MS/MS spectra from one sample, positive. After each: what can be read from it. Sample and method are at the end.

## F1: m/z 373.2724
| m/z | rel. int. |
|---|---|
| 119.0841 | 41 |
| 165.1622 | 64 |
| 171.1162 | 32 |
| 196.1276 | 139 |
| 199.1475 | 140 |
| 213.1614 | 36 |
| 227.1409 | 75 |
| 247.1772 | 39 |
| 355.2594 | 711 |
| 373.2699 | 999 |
Ion formula C24H37O3+; adduct and structure open. This scan alone may not settle the call. Retention time: 29 s.

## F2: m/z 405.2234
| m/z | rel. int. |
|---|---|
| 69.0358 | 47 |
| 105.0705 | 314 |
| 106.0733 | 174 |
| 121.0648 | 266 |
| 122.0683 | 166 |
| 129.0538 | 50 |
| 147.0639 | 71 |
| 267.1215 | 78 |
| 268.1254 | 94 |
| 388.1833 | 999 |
Low-mass fragments fit 105.0705 C8H9+. Candidate ion formulas, none certain: C18H33N2O8+ 0.14. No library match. Retention time: 32 s.

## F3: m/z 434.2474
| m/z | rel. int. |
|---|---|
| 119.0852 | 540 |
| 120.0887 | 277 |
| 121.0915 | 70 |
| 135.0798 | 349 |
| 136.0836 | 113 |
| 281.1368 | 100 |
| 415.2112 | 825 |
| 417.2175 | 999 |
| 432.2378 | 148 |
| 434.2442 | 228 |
Ion formula probably C26H32N3O3+. This scan alone may not settle the call. (p = 0.73). Retention time: 32 s.
Peak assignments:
m/z 434.2442 C26H32N3O3+ (precursor)
m/z 417.2175 C26H29N2O3+ loss of NH3
m/z 135.0798 C9H11O+
m/z 119.0852 C9H11+

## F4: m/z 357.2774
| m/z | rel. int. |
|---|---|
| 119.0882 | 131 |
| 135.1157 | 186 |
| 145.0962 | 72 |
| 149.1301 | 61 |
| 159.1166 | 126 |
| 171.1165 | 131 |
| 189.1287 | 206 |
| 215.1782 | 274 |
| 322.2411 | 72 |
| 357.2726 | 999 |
Ion formula probably C24H37O2+. (p = 0.75). Retention time: 37 s.
Peak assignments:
m/z 215.1782 C16H23+
m/z 171.1165 C13H15+
m/z 159.1166 C12H15+
m/z 135.1157 C10H15+

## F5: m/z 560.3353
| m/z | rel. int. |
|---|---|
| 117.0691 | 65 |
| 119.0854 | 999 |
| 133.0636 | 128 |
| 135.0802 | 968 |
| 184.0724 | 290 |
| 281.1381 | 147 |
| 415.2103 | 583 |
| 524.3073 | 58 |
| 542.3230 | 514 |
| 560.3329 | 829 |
Ion formula probably C28H51NO8P+. The call may need more than this one scan. (p = 0.55). Retention time: 44 s.
Peak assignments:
m/z 560.3329 C28H51NO8P+ (precursor)
m/z 542.3230 C28H49NO7P+ loss of H2O
m/z 415.2103 C20H34NO6P+•
m/z 281.1381 C15H21O5+
m/z 184.0724 C5H15NO4P+
m/z 135.0802 C9H11O+
m/z 133.0636 C9H9O+
m/z 119.0854 C9H11+
m/z 117.0691 C9H9+

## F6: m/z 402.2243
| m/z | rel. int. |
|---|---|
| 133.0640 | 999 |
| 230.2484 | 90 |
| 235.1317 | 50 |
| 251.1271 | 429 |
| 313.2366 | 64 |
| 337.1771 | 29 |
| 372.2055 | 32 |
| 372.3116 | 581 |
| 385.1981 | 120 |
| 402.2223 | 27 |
Ion formula probably C23H32NO5+. (p = 0.67). Retention time: 61 s.
Peak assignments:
m/z 402.2223 C23H32NO5+ (precursor)
m/z 385.1981 C23H29O5+ loss of NH3
m/z 251.1271 C14H19O4+
m/z 235.1317 C14H19O3+
m/z 133.0640 C9H9O+

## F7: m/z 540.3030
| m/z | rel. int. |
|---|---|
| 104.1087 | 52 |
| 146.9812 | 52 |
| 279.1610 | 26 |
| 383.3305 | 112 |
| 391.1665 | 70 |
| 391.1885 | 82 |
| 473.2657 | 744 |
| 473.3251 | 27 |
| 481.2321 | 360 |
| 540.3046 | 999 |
A weak lead: LPC 18:3, C26H48NO7P, [M+Na]+. This scan alone may not settle the call. (p = 0.66). Retention time: 67 s.
Peak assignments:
m/z 540.3046 C26H48NNaO7P+ (precursor)
m/z 481.2321 C23H39NaO7P+ loss of C3H9N
m/z 391.1885 C18H32O7P+
m/z 146.9812 C2H5NaO4P+

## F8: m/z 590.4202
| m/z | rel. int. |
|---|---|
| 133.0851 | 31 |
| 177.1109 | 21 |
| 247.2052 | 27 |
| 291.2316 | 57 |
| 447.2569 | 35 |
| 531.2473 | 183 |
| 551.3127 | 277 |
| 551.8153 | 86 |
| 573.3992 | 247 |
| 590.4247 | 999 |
Ion formula C31H60NO9+; adduct and structure open. Retention time: 85 s.

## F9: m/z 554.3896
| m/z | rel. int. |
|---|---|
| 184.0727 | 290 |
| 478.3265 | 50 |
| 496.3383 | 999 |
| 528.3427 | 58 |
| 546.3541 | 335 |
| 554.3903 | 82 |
Ion formula probably C26H57N3O7P+. This scan alone may not settle the call. (p = 0.70). Retention time: 94 s.
Peak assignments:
m/z 554.3903 C26H57N3O7P+ (precursor)
m/z 496.3383 C24H51NO7P+ loss of C2H6N2
m/z 478.3265 C24H49NO6P+ loss of C2H8N2O

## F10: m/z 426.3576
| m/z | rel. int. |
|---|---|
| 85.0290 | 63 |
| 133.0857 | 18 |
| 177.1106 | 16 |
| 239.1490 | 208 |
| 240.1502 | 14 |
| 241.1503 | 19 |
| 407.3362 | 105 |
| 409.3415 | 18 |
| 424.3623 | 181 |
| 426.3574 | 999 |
Ion formula probably C25H48NO4+. Retention time: 106 s.

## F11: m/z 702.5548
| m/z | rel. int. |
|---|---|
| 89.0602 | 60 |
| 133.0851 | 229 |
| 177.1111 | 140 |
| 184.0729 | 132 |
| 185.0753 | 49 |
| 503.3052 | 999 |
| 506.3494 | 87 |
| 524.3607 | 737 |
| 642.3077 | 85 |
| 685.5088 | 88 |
Low-mass fragments fit 89.0602 C4H9O2+. Candidate ion formulas, none certain: C39H76NO9+ 0.13. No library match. Retention time: 107 s.

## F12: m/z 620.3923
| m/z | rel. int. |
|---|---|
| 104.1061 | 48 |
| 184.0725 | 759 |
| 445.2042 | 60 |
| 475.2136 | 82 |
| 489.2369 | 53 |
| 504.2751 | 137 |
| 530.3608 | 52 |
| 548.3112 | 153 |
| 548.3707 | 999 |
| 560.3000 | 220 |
Ion formula probably C31H59NO9P+. Likely class: Glycerophospholipids. (p = 0.74). Retention time: 113 s.
Peak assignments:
m/z 548.3707 C28H55NO7P+ loss of C3H4O2
m/z 548.3112 C27H49O9P+•
m/z 530.3608 C28H53NO6P+ loss of C3H6O3
m/z 504.2751 C24H43NO8P+
m/z 184.0725 C5H15NO4P+
m/z 104.1061 C5H14NO+

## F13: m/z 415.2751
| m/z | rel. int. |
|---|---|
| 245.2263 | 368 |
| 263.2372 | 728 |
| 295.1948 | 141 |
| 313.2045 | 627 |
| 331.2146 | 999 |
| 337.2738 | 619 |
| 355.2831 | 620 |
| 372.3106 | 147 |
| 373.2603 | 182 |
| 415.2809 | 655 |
Formula: undetermined. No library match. Retention time: 135 s.

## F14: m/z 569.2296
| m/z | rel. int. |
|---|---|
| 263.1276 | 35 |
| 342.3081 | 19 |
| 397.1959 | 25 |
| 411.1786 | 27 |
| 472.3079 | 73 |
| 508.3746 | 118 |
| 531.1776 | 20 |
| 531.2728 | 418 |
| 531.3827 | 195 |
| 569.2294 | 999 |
Ion formula probably C33H38KO6+. This ion alone may not settle the call. Retention time: 135 s.

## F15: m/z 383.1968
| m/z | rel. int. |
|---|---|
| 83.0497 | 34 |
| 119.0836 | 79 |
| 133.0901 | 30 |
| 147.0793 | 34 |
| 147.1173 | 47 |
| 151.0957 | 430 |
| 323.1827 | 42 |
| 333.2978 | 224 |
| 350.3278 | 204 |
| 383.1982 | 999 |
Low-mass fragments fit 147.1173 C11H15+, 83.0497 C5H7O+. Formula: undetermined. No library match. Retention time: 137 s.

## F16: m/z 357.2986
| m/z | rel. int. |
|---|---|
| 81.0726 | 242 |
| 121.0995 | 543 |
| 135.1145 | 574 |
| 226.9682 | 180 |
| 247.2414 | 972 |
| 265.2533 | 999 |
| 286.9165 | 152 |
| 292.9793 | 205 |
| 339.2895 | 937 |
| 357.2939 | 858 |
Losses from the precursor: H2O to 339.2895. Candidate ion formulas, none certain: C21H41O4+ 0.92. If right, neutral C21H40O4, [M+H]+. Assuming C21H41O4+: fragments: 339.2895 C21H39O3+, 265.2533 C18H33O+, 247.2414 C18H31+. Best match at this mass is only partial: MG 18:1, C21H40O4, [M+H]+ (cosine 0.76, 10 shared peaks). Retention time: 180 s.

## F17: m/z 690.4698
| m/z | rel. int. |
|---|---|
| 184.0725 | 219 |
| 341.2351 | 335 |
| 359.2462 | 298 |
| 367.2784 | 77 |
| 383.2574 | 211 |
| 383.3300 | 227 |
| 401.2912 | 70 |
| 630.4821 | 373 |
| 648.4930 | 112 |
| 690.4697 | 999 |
Candidate ion formulas, none certain: C36H69NO9P+ 0.18. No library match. Retention time: 190 s.

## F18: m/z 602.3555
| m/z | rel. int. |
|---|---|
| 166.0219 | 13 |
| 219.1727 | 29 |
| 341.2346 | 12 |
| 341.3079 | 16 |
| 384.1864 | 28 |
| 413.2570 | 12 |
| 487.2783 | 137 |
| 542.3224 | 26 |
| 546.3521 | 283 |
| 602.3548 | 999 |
[M+Na]+ of C34H49N3O5; best candidate, uncertain: Cn1c(=O)n(Cc2cc(C(C)(C)C)c(O)c(C(C)(C)C)c2)c(=O)n(Cc2cc(C(C)(C)C)c(O)c(C(C)(C)C)c2)c1=O. This scan alone may not settle the call. (p = 0.70). Retention time: 193 s.
Peak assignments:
m/z 602.3548 C34H49N3NaO5+ (precursor)
m/z 546.3521 C33H49NNaO4+ loss of CN2O
m/z 542.3224 C33H45NNaO4+ loss of CH4N2O
m/z 487.2783 C30H40NaO4+
m/z 384.1864 C19H27N3NaO4+
m/z 166.0219 C4H5N3NaO3+
Ranked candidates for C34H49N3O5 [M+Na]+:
Cn1c(=O)n(Cc2cc(C(C)(C)C)c(O)c(C(C)(C)C)c2)c(=O)n(Cc2cc(C(C)(C)C)c(O)c(C(C)(C)C)c2)c1=O, p=0.70
something else, p=0.30

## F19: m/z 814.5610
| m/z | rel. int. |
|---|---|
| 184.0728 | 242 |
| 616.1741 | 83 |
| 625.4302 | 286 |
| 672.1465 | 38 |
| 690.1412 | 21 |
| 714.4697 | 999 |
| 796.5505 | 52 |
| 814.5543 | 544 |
A weak lead: PC 36:4;O2, C44H80NO10P, [M+H]+. (p = 0.67). Retention time: 200 s.
Peak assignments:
m/z 814.5543 C44H81NO10P+ (precursor)
m/z 796.5505 C44H79NO9P+ loss of H2O
m/z 714.4697 C38H69NO9P+
m/z 184.0728 C5H15NO4P+

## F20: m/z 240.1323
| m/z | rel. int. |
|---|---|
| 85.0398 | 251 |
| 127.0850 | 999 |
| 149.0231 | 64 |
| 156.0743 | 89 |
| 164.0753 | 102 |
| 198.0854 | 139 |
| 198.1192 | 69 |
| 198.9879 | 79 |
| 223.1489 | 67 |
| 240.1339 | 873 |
Losses from the precursor: C3H6 to 198.0854. Low-mass fragments fit 85.0398 C3H5N2O+. Formula: undetermined. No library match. Retention time: 204 s.

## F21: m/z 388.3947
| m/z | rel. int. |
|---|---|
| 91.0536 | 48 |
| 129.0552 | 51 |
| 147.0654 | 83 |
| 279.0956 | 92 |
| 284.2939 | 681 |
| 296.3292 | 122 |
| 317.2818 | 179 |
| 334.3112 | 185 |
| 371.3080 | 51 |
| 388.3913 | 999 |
Ion formula probably C27H50N+. Retention time: 206 s.

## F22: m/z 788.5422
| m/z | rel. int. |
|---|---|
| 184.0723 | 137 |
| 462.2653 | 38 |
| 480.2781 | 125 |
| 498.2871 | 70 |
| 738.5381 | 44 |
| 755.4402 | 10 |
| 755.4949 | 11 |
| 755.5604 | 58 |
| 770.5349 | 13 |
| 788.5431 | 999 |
Ion formula probably C42H79NO10P+. Retention time: 218 s.

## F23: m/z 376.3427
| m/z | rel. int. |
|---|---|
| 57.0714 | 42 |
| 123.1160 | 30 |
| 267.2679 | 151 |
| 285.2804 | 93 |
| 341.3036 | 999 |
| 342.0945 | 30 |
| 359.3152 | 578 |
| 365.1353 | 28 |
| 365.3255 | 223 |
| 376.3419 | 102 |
Ion C21H46NO4+, likely [M+NH4]+ of C21H42O4; structure open. Likely class: Glycerolipids. (p = 0.98). Retention time: 225 s.
Peak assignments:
m/z 376.3419 C21H46NO4+ (precursor)
m/z 359.3152 C21H43O4+ loss of NH3
m/z 341.3036 C21H41O3+ loss of H2O + NH3
m/z 285.2804 C18H37O2+ loss of C3H9NO2
m/z 267.2679 C18H35O+

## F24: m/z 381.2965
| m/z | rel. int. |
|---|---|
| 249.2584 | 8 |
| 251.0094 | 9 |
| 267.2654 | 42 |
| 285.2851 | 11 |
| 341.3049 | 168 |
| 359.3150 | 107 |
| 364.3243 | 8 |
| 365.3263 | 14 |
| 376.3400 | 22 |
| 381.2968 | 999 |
Ion formula C21H42NaO4+; adduct and structure open. This ion alone may not settle the call. Retention time: 225 s.

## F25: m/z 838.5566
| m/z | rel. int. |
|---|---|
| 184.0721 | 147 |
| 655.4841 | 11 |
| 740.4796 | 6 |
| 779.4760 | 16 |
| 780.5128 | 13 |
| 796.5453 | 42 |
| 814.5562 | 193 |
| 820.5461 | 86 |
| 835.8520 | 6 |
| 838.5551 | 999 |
Losses from the precursor: H2O to 820.5461, C2H2O to 796.5453. Formula: undetermined. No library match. Retention time: 231 s.

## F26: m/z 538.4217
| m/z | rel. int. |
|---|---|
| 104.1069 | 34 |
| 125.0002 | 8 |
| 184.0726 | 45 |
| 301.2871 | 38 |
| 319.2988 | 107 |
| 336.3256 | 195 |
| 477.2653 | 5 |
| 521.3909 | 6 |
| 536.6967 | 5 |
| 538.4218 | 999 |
Low-mass fragments fit 104.1069 C5H14NO+. Commonly read as 104.1069 (choline), though other structures fit. Candidate ion formulas, none certain: C30H56N3O5+ 0.20. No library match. Retention time: 233 s.

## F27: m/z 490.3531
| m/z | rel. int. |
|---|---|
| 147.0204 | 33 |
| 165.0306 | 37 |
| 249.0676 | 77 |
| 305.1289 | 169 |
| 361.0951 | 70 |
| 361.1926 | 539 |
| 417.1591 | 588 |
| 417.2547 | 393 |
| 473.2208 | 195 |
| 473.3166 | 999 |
Ion formula probably C29H48NO5+. Some main peaks are unassigned, so the spectrum may be mixed. Retention time: 282 s.

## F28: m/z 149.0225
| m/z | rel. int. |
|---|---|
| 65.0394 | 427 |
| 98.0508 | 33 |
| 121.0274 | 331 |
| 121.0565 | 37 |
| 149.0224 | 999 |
Ion formula probably C8H5O3+. May be an in-source fragment. (p = 0.87). Retention time: 306 s.
Peak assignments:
m/z 149.0224 C8H5O3+ (precursor)
m/z 121.0274 C7H5O2+ loss of CO
m/z 65.0394 C5H5+ loss of C3O3

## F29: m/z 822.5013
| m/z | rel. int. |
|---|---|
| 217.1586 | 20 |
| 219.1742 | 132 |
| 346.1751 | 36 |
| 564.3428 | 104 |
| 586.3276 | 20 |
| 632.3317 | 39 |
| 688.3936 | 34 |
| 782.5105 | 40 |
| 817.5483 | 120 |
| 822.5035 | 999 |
Ion formula probably C48H69N3NaO7+. (p = 0.61). Retention time: 318 s.
Peak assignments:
m/z 822.5035 C48H69N3NaO7+ (precursor)
m/z 219.1742 C15H23O+
m/z 217.1586 C15H21O+
Ranked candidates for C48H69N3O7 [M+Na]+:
CC(C)(C)c1cc(Cn2c(=O)n(Cc3cc(C(C)(C)C)c(O)c(C(C)(C)C)c3)c(=O)n(C(O)c3cc(C(C)(C)C)c(O)c(C(C)(C)C)c3)c2=O)cc(C(C)(C)C)c1O (in silico), p=0.05
CC(C)(C)c1cc(Cn2c(=O)n(Cc3cc(C(C)(C)C)c(O)c(C(C)(C)C)c3)c(=O)n(Cc3cc(C(C)(C)C)c(O)c(C(C)(C)CO)c3)c2=O)cc(C(C)(C)C)c1O (in silico), p=0.05
CC(C)(C)c1cc(Cn2c(=O)n(Cc3cc(C(C)(C)C)c(O)c(C(C)(C)C)c3)c(=O)n(Cc3cc(C(C)(C)C)c(O)c(C(C)(C)C)c3O)c2=O)cc(C(C)(C)C)c1O (in silico), p=0.03
something else, p=0.87

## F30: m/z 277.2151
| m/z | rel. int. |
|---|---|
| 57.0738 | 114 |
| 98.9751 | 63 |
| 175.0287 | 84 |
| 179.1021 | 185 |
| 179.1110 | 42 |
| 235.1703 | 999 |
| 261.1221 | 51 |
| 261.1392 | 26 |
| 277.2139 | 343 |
Candidate ion formulas, none certain: C18H29O2+ 0.19. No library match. Retention time: 319 s.

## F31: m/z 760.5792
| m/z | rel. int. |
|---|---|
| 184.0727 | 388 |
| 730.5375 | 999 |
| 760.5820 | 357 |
Ion C42H83NO8P+, likely [M+H]+ of C42H82NO8P; structure open. This scan alone may not settle the call. (p = 0.70). Retention time: 338 s.
Peak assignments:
m/z 760.5820 C42H83NO8P+ (precursor)
m/z 730.5375 C40H77NO8P+ loss of C2H6
m/z 184.0727 C5H15NO4P+

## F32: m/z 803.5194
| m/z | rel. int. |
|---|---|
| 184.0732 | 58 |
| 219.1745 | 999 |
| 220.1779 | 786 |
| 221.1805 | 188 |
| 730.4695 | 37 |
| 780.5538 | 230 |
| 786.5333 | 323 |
Ion formula probably C44H77NaO9P+. This ion alone may not settle the call. (p = 0.61). Retention time: 341 s.
Peak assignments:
m/z 219.1745 C15H23O+

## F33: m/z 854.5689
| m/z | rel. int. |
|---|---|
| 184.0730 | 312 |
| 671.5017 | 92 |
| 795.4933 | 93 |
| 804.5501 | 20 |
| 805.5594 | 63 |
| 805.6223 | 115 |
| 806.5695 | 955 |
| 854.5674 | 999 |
Ion formula probably C50H81NO8P+. Retention time: 369 s.

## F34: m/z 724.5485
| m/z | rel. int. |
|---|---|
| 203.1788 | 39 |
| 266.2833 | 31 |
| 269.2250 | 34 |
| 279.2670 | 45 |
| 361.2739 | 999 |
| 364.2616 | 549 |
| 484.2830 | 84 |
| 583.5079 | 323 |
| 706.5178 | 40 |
Candidate ion formulas, none certain: C45H74NO6+ 0.10. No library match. Retention time: 403 s.

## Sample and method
This injection: run type: pooled QC
Dataset: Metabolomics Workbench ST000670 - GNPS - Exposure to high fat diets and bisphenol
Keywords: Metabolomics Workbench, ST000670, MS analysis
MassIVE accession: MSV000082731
